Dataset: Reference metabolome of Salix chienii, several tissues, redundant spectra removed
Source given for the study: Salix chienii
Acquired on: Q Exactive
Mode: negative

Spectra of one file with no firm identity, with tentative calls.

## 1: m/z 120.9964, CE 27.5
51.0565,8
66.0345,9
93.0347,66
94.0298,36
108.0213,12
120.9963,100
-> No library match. No confident formula.

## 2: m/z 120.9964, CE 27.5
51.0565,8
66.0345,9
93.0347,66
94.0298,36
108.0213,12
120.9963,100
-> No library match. No confident formula.

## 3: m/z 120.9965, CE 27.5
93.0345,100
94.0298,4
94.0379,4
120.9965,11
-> Ion formula probably C3H5O3S-. Much of the strong signal is not assigned to this ion.

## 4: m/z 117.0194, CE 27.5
73.0294,100 C3H5O2-
99.0087,9 C4H3O3-
117.0193,16 C4H5O4- (precursor)
-> [M-H]- of C4H6O4, probably Succinic acid, O=C(O)CCC(=O)O.
Chance of each structure for C4H6O4 [M-H]-: Succinic acid, O=C(O)CCC(=O)O, p=0.73 | other, p=0.27

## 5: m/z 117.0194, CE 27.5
73.0294,100 C3H5O2-
99.0087,8 C4H3O3-
117.0193,17 C4H5O4- (precursor)
-> [M-H]- of C4H6O4, probably Succinic acid, O=C(O)CCC(=O)O.
Chance of each structure for C4H6O4 [M-H]-: Succinic acid, O=C(O)CCC(=O)O, p=0.73 | other, p=0.27

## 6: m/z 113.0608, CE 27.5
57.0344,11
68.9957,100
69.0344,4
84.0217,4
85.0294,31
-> C6H9O2-; most likely C6H10O2 as [M-H]-. No structure assigned. Much of the strong signal is not assigned to this ion.

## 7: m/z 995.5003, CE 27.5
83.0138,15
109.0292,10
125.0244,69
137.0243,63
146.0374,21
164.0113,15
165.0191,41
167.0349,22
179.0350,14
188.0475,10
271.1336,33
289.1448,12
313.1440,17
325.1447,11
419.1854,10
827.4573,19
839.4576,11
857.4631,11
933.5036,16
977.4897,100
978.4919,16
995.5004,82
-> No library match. No confident formula. Losses from the precursor: H2O to 977.4897. Fragments with one fitting formula: 83.0138 C4H3O2-.

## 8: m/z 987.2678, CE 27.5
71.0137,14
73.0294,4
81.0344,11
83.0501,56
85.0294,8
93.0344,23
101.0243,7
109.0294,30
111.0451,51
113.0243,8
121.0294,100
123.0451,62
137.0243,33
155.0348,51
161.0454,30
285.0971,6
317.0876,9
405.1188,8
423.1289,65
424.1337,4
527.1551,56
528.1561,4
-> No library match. No confident formula. Fragments with one fitting formula: 113.0243 C5H5O3-, 101.0243 C4H5O3-, 85.0294 C4H5O2-, 71.0137 C3H3O2-.
